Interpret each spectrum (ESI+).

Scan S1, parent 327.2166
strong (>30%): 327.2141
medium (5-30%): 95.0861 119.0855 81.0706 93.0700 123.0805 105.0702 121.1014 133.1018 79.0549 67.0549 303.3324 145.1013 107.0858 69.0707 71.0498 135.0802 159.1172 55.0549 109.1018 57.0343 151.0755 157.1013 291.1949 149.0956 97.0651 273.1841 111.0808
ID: By mass alone: 133.1018 C10H13+, 123.0805 C8H11O+, 121.1014 C9H13+, 119.0855 C9H11+, 111.0808 C7H11O+, 109.1018 C8H13+, 107.0858 C8H11+, 105.0702 C8H9+, 97.0651 C6H9O+, 95.0861 C7H11+, 93.0700 C7H9+, 71.0498 C4H7O+. No confident formula. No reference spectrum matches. RT 6.5 min.

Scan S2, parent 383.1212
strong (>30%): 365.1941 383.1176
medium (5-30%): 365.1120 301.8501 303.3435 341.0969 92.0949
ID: Composition C18H20N2NaO6+; not identified further. This ion alone may not settle the call. RT 6.5 min.

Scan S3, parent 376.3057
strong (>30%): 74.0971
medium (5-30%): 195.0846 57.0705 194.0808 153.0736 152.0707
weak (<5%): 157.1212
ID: Tentative composition C20H42NO5+. (p = 0.71). RT 6.5 min.
Peak formulas, by exact mass: 152.0707 C8H10NO2+ | 74.0971 C4H12N+ | 57.0705 C4H9+

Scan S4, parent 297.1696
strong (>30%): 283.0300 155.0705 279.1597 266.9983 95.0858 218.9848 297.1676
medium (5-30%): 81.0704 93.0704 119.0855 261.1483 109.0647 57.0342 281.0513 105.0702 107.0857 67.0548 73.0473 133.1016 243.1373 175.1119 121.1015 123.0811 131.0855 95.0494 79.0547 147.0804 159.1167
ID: Tentative composition C16H25O5+. (p = 0.70). RT 6.5 min.
Peak formulas, by exact mass: 297.1676 C16H25O5+ (precursor) | 279.1597 C16H23O4+ (loss of H2O) | 261.1483 C16H21O3+ (loss of 2 H2O) | 175.1119 C12H15O+ (loss of C4H10O4) | 159.1167 C12H15+ (loss of C4H10O5) | 155.0705 C8H11O3+ (loss of C8H14O2) | 147.0804 C10H11O+ (loss of C6H14O4) | 133.1016 C10H13+ (loss of C6H12O5) | 131.0855 C10H11+ (loss of C6H14O5) | 123.0811 C8H11O+ (loss of C8H14O4) | 121.1015 C9H13+ (loss of C7H12O5) | 119.0855 C9H11+ (loss of C7H14O5) | 109.0647 C7H9O+ (loss of C9H16O4) | 107.0857 C8H11+ (loss of C8H14O5) | 105.0702 C8H9+ (loss of C8H16O5) | 95.0858 C7H11+ | 95.0494 C6H7O+ | 93.0704 C7H9+ | 81.0704 C6H9+ | 79.0547 C6H7+ | 67.0548 C5H7+ | 57.0342 C3H5O+

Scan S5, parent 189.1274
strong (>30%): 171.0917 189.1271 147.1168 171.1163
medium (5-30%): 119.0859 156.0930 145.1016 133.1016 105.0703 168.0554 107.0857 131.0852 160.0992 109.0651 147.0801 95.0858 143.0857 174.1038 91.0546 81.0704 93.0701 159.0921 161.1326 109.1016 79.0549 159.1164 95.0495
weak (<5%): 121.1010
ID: Composition C13H17O+; not identified further. (p = 0.99). RT 6.5 min.
Chance of each structure for C13H18O2 [M+H-H2O]+: CC(=O)C=C=C1C(C)=CC(O)CC1(C)C: 0.08 | 4-Oxo-b-ionone, CC(=O)C=CC1=C(C)C(=O)CCC1(C)C: 0.04 | not listed: 0.88
Peak formulas, by exact mass: 189.1271 C13H17O+ (precursor) | 171.1163 C13H15+ (loss of H2O) | 161.1326 C12H17+ (loss of CO) | 159.1164 C12H15+ (loss of CH2O) | 156.0930 C12H12+• | 147.1168 C11H15+ (loss of C2H2O) | 147.0801 C10H11O+ (loss of C3H6) | 145.1016 C11H13+ (loss of C2H4O) | 143.0857 C11H11+ (loss of C2H6O) | 133.1016 C10H13+ (loss of C3H4O) | 131.0852 C10H11+ (loss of C3H6O) | 121.1010 C9H13+ (loss of C4H4O) | 119.0859 C9H11+ (loss of C4H6O) | 109.1016 C8H13+ (loss of C5H4O) | 109.0651 C7H9O+ (loss of C6H8) | 107.0857 C8H11+ (loss of C5H6O) | 105.0703 C8H9+ (loss of C5H8O) | 95.0858 C7H11+ (loss of C6H6O) | 95.0495 C6H7O+ (loss of C7H10) | 93.0701 C7H9+ (loss of C6H8O) | 91.0546 C7H7+ (loss of C6H10O) | 81.0704 C6H9+ (loss of C7H8O) | 79.0549 C6H7+ (loss of C7H10O)

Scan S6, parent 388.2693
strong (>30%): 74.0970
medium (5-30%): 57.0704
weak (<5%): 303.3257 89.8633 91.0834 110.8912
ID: Tentative composition C20H38NO6+. (p = 0.83). RT 6.6 min.
Peak formulas, by exact mass: 74.0970 C4H12N+ | 57.0704 C4H9+

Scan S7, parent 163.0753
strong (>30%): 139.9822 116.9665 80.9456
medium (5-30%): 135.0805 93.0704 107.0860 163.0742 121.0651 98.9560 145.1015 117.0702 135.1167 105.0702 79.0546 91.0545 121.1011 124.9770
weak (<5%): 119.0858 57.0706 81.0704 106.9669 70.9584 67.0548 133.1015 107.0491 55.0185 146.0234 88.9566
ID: Tentative composition C10H11O2+. The call may need more than this one scan. Much of the strong signal is not assigned to this ion. RT 6.6 min.

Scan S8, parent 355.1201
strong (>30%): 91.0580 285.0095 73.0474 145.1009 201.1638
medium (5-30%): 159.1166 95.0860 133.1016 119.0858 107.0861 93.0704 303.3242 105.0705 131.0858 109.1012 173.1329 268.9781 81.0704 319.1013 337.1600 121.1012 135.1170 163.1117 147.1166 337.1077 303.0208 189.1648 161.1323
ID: By mass alone: 173.1329 C13H17+, 163.1117 C11H15O+, 135.1170 C10H15+, 133.1016 C10H13+, 131.0858 C10H11+, 121.1012 C9H13+, 119.0858 C9H11+, 109.1012 C8H13+, 107.0861 C8H11+, 105.0705 C8H9+, 95.0860 C7H11+, 93.0704 C7H9+, 81.0704 C6H9+. No confident formula. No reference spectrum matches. RT 6.6 min.

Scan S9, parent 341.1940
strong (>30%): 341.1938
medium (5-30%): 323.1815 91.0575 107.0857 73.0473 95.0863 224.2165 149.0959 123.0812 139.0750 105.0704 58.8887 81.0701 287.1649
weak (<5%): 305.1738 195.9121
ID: Precursor loses 2 H2O to 305.1738. By mass alone: 123.0812 C8H11O+, 107.0857 C8H11+, 105.0704 C8H9+, 81.0701 C6H9+. No confident formula. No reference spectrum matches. RT 6.7 min.

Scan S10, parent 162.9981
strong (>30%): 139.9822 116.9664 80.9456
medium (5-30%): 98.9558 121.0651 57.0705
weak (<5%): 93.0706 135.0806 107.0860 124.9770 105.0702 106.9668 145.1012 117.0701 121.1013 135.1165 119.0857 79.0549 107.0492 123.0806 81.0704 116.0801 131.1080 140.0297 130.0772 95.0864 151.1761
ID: Reads as inorganic or metal-containing ion. (p = 0.80). RT 6.7 min.

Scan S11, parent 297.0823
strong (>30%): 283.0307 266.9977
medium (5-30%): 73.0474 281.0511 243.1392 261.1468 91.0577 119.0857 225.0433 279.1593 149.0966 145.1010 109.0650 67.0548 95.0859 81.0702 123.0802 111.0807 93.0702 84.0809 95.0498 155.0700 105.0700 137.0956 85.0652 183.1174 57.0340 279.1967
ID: By mass alone: 95.0859 C7H11+, 95.0498 C6H7O+, 93.0702 C7H9+, 85.0652 C5H9O+, 84.0809 C5H10N+, 81.0702 C6H9+, 67.0548 C5H7+, 57.0340 C3H5O+. No confident formula. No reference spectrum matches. RT 6.7 min.

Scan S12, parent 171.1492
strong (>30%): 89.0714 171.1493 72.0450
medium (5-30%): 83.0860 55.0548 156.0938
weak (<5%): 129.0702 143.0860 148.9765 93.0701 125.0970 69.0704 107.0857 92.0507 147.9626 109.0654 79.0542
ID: C9H19N2O+; most likely C9H18N2O as [M+H]+. No structure assigned. (p = 0.90). RT 6.8 min.
Chance of each structure for C9H18N2O [M+H]+: 3-Cyclohexyl-1,1-dimethylurea, CN(C)C(=O)NC1CCCCC1: 0.28 | not listed: 0.72
Peak formulas, by exact mass: 171.1493 C9H19N2O+ (precursor) | 89.0714 C3H9N2O+ (loss of C6H10) | 83.0860 C6H11+ (loss of C3H8N2O) | 72.0450 C3H6NO+ (loss of C6H13N) | 55.0548 C4H7+ (loss of C5H12N2O)

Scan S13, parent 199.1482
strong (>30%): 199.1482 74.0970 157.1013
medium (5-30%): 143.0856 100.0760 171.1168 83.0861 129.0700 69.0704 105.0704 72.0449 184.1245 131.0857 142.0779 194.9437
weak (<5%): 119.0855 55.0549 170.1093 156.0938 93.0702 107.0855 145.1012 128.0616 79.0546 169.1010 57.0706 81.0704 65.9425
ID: Tentative composition C15H19+. RT 6.9 min.

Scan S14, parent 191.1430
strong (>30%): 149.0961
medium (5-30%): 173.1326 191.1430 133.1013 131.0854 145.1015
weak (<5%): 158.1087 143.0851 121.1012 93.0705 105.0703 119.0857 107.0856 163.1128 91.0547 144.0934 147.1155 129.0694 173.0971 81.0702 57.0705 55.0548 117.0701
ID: Composition C13H19O+; not identified further. A better scan would help confirm this. (p = 0.98). RT 6.9 min.
Peak formulas, by exact mass: 191.1430 C13H19O+ (precursor) | 173.1326 C13H17+ (loss of H2O) | 149.0961 C10H13O+ (loss of C3H6) | 145.1015 C11H13+ (loss of C2H6O) | 133.1013 C10H13+ (loss of C3H6O) | 131.0854 C10H11+ (loss of C3H8O)

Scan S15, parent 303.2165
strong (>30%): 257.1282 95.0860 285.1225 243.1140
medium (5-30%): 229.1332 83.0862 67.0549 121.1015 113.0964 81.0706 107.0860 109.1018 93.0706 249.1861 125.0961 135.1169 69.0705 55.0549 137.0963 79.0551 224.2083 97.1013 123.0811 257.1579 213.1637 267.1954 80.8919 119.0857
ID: Tentative composition C16H31O5+. (p = 0.60). RT 6.9 min.
Peak formulas, by exact mass: 267.1954 C16H27O3+ (loss of 2 H2O) | 249.1861 C16H25O2+ (loss of 3 H2O) | 213.1637 C16H21+ (loss of H10O5) | 137.0963 C9H13O+ (loss of C7H18O4) | 135.1169 C10H15+ (loss of C6H16O5) | 125.0961 C8H13O+ (loss of C8H18O4) | 123.0811 C8H11O+ (loss of C8H20O4) | 121.1015 C9H13+ (loss of C7H18O5) | 119.0857 C9H11+ (loss of C7H20O5) | 113.0964 C7H13O+ (loss of C9H18O4) | 109.1018 C8H13+ (loss of C8H18O5) | 107.0860 C8H11+ (loss of C8H20O5) | 97.1013 C7H13+ | 95.0860 C7H11+ | 93.0706 C7H9+ | 83.0862 C6H11+ | 81.0706 C6H9+ | 79.0551 C6H7+ | 69.0705 C5H9+ | 67.0549 C5H7+ | 55.0549 C4H7+

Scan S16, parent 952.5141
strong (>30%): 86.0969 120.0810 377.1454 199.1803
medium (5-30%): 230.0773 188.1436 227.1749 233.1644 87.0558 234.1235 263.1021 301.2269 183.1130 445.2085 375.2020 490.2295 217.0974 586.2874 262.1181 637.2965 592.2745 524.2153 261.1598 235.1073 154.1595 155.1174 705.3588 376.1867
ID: By mass alone: 154.1595 C10H20N+, 120.0810 C8H10N+, 87.0558 C3H7N2O+, 86.0969 C5H12N+. Commonly read as 120.0810 (phenylalanine immonium), 86.0969 (leucine or isoleucine immonium), though other structures fit. No confident formula. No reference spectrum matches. RT 7.0 min.

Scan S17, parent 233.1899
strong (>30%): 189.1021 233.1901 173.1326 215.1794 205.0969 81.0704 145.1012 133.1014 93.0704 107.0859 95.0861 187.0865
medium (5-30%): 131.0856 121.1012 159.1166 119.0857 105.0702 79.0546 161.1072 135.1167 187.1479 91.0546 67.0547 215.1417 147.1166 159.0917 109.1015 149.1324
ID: Composition C16H25O+; not identified further. (p = 1.00). RT 7.0 min.
Peak formulas, by exact mass: 233.1901 C16H25O+ (precursor) | 215.1794 C16H23+ (loss of H2O) | 187.1479 C14H19+ (loss of C2H6O) | 173.1326 C13H17+ (loss of C3H8O) | 159.1166 C12H15+ (loss of C4H10O) | 149.1324 C11H17+ (loss of C5H8O) | 147.1166 C11H15+ (loss of C5H10O) | 145.1012 C11H13+ (loss of C5H12O) | 135.1167 C10H15+ (loss of C6H10O) | 133.1014 C10H13+ (loss of C6H12O) | 131.0856 C10H11+ (loss of C6H14O) | 121.1012 C9H13+ (loss of C7H12O) | 119.0857 C9H11+ (loss of C7H14O) | 109.1015 C8H13+ (loss of C8H12O) | 107.0859 C8H11+ (loss of C8H14O) | 105.0702 C8H9+ (loss of C8H16O) | 95.0861 C7H11+ (loss of C9H14O) | 93.0704 C7H9+ (loss of C9H16O) | 91.0546 C7H7+ (loss of C9H18O) | 81.0704 C6H9+ (loss of C10H16O) | 79.0546 C6H7+ (loss of C10H18O) | 67.0547 C5H7+ (loss of C11H18O)

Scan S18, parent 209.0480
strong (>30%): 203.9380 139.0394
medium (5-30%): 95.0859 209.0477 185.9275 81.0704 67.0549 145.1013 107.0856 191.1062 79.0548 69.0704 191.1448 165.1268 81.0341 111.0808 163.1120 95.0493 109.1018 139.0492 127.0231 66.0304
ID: Reads as inorganic or metal-containing ion. A better scan would help confirm this. (p = 0.78). RT 7.1 min.

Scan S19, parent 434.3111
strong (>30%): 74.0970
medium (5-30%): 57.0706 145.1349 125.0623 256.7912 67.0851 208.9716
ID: Tentative composition C22H44NO7+. (p = 0.71). RT 7.1 min.
Peak formulas, by exact mass: 74.0970 C4H12N+ | 57.0706 C4H9+

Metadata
Sample origin: Nostoc sp. PCC 7120
Mass spectrometer: Q Exactive HF
Extract: solid-phase extraction of supernatant
Material: culture supernatant (SPE)
Method: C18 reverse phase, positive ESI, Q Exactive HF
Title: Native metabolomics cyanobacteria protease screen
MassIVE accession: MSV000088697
